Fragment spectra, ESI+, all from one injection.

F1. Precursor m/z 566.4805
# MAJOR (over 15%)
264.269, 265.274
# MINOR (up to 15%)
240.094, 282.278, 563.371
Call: Candidate ion formulas, none certain: C34H64NO5+ 0.30. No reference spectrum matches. Retention 10.9 min.

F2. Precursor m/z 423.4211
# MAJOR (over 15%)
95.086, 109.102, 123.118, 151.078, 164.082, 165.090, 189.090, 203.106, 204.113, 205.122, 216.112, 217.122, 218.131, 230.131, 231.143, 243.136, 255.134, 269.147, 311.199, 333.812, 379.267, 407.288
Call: By mass alone: 123.118 C9H15+, 109.102 C8H13+. Formula: undetermined. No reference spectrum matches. Retention 10.1 min.

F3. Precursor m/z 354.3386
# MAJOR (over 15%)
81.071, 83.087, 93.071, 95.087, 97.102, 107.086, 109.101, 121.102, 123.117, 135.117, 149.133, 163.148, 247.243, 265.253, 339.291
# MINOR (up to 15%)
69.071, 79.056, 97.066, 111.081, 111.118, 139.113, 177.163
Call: Best ion formula, uncertain: C22H44NO2+. Retention 8.1 min.
Peaks: 265.253: C18H33O+ (C4H11NO lost); 177.163: C13H21+; 163.148: C12H19+; 149.133: C11H17+; 139.113: C9H15O+; 135.117: C10H15+; 123.117: C9H15+; 121.102: C9H13+; 111.118: C8H15+; 111.081: C7H11O+; 109.101: C8H13+; 107.086: C8H11+; 97.102: C7H13+; 97.066: C6H9O+; 95.087: C7H11+; 93.071: C7H9+; 83.087: C6H11+; 81.071: C6H9+; 79.056: C6H7+; 69.071: C5H9+

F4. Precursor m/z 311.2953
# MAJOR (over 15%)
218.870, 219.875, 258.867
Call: Best ion formula, uncertain: C20H39O2+. Much of the strong signal is not assigned to this ion. Retention 9.1 min.

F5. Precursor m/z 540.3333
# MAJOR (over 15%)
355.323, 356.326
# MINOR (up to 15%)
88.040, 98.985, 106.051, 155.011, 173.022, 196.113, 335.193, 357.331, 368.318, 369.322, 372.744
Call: Probably LPS 19:0, C25H50NO9P, as [M+H]+. Retention 7.3 min.
Peaks: 368.318: C22H42NO3+; 355.323: C22H43O3+; 173.022: C3H10O6P+; 155.011: C3H8O5P+; 98.985: H4O4P+; 88.040: C3H6NO2+

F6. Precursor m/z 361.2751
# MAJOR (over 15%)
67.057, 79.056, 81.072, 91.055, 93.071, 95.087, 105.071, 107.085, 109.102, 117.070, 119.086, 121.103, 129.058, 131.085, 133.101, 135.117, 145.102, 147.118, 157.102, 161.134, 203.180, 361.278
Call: Ion C23H37O3+, likely [M+H]+ of C23H36O3; structure open. Likely class: Fatty Acyls. Retention 7.6 min.
Peaks: 361.278: C23H37O3+ precursor; 203.180: C15H23+; 161.134: C12H17+; 157.102: C12H13+; 147.118: C11H15+; 145.102: C11H13+; 135.117: C10H15+; 133.101: C10H13+; 131.085: C10H11+; 121.103: C9H13+; 119.086: C9H11+; 117.070: C9H9+; 109.102: C8H13+; 107.085: C8H11+; 105.071: C8H9+; 95.087: C7H11+; 93.071: C7H9+; 91.055: C7H7+
Possible structures for C23H36O3 [M+H]+ (probability): O-Arachidonoyl Glycidol, CCCCCC=CCC=CCC=CCC=CCCCC(=O)OCC1CO1 (0.17); none of these (0.83)

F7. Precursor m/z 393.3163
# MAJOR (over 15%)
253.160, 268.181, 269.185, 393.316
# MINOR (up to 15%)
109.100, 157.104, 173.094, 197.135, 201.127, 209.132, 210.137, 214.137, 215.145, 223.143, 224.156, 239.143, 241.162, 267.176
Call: Best ion formula, uncertain: C28H41O+. This spectrum alone may not be enough to confirm it. Retention 9.9 min.
Peaks: 393.316: C28H41O+ precursor; 267.176: C19H23O+; 253.160: C18H21O+; 239.143: C17H19O+; 215.145: C15H19O+; 209.132: C16H17+; 201.127: C14H17O+; 109.100: C8H13+
Possible structures for C28H40O [M+H]+ (probability): Ergosta-4,6,8(14),22-tetraen-3-one, CC(C)C(C)C=CC(C)C1CCC2=C3C=CC4=CC(=O)CCC4(C)C3CCC21C (0.22); none of these (0.78)

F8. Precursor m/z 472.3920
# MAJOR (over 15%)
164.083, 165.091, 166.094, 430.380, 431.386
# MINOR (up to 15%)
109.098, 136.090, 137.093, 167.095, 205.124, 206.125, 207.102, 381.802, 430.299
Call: Precursor loses C2H2O to 430.380. Candidate ion formulas, none certain: C29H50N3O2+ 0.24. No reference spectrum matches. Retention 11.0 min.

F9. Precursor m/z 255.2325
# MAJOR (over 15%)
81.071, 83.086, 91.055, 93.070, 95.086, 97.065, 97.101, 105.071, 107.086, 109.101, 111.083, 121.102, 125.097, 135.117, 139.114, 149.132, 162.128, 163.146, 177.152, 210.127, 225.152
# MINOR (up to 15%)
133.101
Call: The ion is C16H31O2+. Likely class: Fatty Acyls. Retention 7.9 min.
Peaks: 135.117: C10H15+; 133.101: C10H13+; 125.097: C8H13O+; 121.102: C9H13+; 109.101: C8H13+; 107.086: C8H11+; 105.071: C8H9+; 97.101: C7H13+; 97.065: C6H9O+; 95.086: C7H11+; 93.070: C7H9+; 91.055: C7H7+; 83.086: C6H11+; 81.071: C6H9+

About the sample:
Sample origin: Mus musculus
Mass spectrometer: impact
Preparation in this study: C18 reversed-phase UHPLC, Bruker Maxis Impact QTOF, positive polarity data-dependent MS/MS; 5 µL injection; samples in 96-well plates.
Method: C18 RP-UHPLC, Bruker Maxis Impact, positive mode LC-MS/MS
